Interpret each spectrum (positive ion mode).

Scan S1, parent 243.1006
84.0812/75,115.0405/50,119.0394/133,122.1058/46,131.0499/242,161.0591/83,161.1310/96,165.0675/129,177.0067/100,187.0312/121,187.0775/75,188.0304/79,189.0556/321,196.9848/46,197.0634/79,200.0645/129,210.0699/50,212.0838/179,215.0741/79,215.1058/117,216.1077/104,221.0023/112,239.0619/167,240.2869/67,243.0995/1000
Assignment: Precursor loses CO to 215.1058. Low-mass fragments fit 84.0812 C5H10N+. It comes off at 177 s.

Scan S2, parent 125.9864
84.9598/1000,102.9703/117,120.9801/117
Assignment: Probably not a sample metabolite as such: calcium adduct ion, CaC3H4NO2+. (p = 0.65). It comes off at 163 s.

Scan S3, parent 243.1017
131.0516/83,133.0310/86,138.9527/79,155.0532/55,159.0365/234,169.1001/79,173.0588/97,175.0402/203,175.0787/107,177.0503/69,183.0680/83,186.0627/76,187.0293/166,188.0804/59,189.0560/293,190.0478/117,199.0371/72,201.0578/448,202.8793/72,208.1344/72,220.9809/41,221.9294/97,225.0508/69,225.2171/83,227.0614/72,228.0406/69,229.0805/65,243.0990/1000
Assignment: Tentative composition C15H15O3+. It comes off at 173 s.

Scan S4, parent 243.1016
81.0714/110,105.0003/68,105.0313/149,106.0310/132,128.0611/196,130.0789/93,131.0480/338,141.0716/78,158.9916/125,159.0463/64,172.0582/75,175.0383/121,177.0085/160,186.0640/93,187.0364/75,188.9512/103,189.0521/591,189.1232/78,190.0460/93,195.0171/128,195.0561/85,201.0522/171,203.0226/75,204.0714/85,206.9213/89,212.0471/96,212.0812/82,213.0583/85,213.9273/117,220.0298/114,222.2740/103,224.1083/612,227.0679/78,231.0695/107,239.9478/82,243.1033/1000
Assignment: Tentative composition C15H15O3+. Much of the strong signal is not assigned to this ion. It comes off at 172 s.

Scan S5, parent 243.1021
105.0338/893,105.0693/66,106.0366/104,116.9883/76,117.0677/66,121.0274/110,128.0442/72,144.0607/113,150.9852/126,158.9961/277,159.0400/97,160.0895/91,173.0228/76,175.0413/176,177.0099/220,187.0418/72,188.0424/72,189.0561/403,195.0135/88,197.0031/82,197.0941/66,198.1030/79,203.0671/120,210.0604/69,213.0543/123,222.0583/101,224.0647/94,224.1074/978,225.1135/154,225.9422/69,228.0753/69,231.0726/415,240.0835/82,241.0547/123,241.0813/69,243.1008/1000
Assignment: Tentative composition C15H15O3+. This scan alone may not settle the call. Much of the strong signal is not assigned to this ion. It comes off at 171 s.

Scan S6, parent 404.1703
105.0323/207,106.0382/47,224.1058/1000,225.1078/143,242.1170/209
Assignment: C21H26NO7+; most likely C21H25NO7 as [M+H]+. No structure assigned. This scan alone may not settle the call. (p = 0.89). It comes off at 171 s.
Annotated peaks: 242.1170 C15H16NO2+; 224.1058 C15H14NO+; 105.0323 C7H5O+
Candidates for C21H25NO7 [M+H]+, with the chance of each: O=C(NCC(OC1OC(CO)C(O)C(O)C1O)c1ccccc1)c1ccccc1: 40%; something else: 60%

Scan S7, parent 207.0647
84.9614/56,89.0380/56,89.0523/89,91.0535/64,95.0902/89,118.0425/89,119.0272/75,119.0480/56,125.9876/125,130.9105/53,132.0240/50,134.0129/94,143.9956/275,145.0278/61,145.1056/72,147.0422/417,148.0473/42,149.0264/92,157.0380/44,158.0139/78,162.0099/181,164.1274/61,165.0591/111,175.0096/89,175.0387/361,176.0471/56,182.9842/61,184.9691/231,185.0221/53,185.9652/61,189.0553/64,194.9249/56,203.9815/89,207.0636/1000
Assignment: The ion is C11H11O4+. It comes off at 176 s.

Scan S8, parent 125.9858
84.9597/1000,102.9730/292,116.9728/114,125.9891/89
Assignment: Probably not a sample metabolite as such: calcium adduct ion, CaC3H4NO2+. (p = 0.61). It comes off at 172 s.

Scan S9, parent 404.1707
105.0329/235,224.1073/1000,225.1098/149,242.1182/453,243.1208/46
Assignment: [M+H]+ of C21H25NO7; a weak lead is O=C(NCC(OC1OC(CO)C(O)C(O)C1O)c1ccccc1)c1ccccc1 or something close to it. (p = 0.70). It comes off at 170 s.
Annotated peaks: 242.1182 C15H16NO2+; 224.1073 C15H14NO+; 105.0329 C7H5O+
Candidates for C21H25NO7 [M+H]+, with the chance of each: O=C(NCC(OC1OC(CO)C(O)C(O)C1O)c1ccccc1)c1ccccc1: 70%; something else: 30%

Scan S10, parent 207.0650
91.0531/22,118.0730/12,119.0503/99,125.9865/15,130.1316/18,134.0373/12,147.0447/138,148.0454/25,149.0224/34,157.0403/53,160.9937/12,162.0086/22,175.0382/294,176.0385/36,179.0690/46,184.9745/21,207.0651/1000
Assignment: [M+H-H2O]+ of C11H12O5, probably Sinapic acid, COc1cc(C=CC(=O)O)cc(OC)c1O. (p = 0.81). It comes off at 174 s.
Annotated peaks: 207.0651 C11H11O4+ precursor; 179.0690 C10H11O3+; 175.0382 C10H7O3+; 149.0224 C8H5O3+; 147.0447 C9H7O2+ coumaroyl acylium; 119.0503 C8H7O+; 91.0531 C7H7+ benzyl/tropylium
Candidates for C11H12O5 [M+H-H2O]+, with the chance of each: Sinapic acid, COc1cc(C=CC(=O)O)cc(OC)c1O: 81%; something else: 19%

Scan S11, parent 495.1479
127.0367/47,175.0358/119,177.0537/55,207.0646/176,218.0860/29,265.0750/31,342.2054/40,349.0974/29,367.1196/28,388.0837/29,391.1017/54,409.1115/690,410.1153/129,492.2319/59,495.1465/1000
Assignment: Tentative composition C21H28NaO12+. (p = 0.56). It comes off at 175 s.
Annotated peaks: 495.1465 C21H28NaO12+ precursor; 207.0646 C11H11O4+; 177.0537 C10H9O3+; 175.0358 C8H8NaO3+; 127.0367 C4H8NaO3+
Candidates for C21H28O12 [M+Na]+, with the chance of each: COc1cc(C=CC(=O)OCC2OC(OC(C)(C)C(=O)O)C(O)C(O)C2O)cc(OC)c1O: 20%; something else: 80%

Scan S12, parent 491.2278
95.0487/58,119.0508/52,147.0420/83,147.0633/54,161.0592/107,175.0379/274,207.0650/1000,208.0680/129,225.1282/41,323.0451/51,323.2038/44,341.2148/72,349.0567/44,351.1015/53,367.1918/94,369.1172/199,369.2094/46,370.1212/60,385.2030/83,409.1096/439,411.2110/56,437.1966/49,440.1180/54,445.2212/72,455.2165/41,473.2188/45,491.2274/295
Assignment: Tentative composition C26H35O9+. (p = 0.81). It comes off at 174 s.
Annotated peaks: 491.2274 C26H35O9+ precursor; 473.2188 C26H33O8+; 445.2212 C25H33O7+; 437.1966 C26H29O6+; 385.2030 C23H29O5+; 369.1172 C17H21O9+; 367.1918 C23H27O4+; 349.0567 C16H13O9+; 225.1282 C16H17O+; 207.0650 C11H11O4+; 175.0379 C10H7O3+; 161.0592 C10H9O2+; 95.0487 C6H7O+

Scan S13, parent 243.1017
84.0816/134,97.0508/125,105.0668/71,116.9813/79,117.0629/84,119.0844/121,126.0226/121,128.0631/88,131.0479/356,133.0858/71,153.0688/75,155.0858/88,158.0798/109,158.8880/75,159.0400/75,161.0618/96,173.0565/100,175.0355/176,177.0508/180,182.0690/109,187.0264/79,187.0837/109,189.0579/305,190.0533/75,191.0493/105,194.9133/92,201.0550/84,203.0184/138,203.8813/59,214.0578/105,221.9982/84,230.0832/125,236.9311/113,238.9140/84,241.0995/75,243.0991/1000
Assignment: Precursor loses C3H6 to 201.0550. Low-mass fragments fit 155.0858 C12H11+, 84.0816 C5H10N+. It comes off at 176 s.

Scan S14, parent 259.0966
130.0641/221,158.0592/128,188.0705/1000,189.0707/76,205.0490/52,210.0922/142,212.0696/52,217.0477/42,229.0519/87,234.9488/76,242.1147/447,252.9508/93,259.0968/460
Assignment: Tentative composition C15H15O4+. Possibly formed in the source. Much of the strong signal is not assigned to this ion. It comes off at 161 s.

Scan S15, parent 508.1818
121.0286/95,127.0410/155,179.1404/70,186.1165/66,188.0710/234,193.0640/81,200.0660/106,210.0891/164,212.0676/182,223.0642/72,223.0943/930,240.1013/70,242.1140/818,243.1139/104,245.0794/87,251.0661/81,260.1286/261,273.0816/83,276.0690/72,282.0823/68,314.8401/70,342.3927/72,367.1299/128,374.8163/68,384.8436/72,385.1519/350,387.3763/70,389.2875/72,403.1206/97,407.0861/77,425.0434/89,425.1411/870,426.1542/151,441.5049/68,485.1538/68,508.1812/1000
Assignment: C24H30NO11+; most likely C24H29NO11 as [M+H]+. No structure assigned. This scan alone may not settle the call. (p = 0.86). It comes off at 161 s.
Annotated peaks: 508.1812 C24H30NO11+ precursor; 426.1542 C23H24NO7+; 425.1411 C20H25O10+; 403.1206 C17H23O11+; 282.0823 C9H16NO9+; 273.0816 C8H17O10+; 260.1286 C15H18NO3+; 245.0794 C14H13O4+; 240.1013 C15H14NO2+; 223.0943 C12H15O4+; 193.0640 C14H9O+; 188.0710 C11H10NO2+; 121.0286 C7H5O2+

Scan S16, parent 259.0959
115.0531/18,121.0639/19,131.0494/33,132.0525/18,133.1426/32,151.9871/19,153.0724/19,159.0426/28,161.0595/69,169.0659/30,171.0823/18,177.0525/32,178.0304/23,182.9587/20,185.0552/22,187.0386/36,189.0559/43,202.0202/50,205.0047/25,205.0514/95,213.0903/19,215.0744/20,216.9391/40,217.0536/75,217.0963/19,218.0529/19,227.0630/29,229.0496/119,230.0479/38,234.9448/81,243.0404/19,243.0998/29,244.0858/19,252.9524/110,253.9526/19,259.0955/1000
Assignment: The ion is C15H15O4+. It comes off at 169 s.

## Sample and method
Source: Citrus sinensis
Acquired on: maXis 4G
Preparation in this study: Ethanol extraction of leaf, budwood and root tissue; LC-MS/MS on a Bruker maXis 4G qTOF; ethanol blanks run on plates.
Sample metadata: setting: orchard grove; disease rating: 3; health: Sick; genotype: rootstock Sour Orange; material: Roots; strain: Parson Brown scion; extract: ethanol
Dataset: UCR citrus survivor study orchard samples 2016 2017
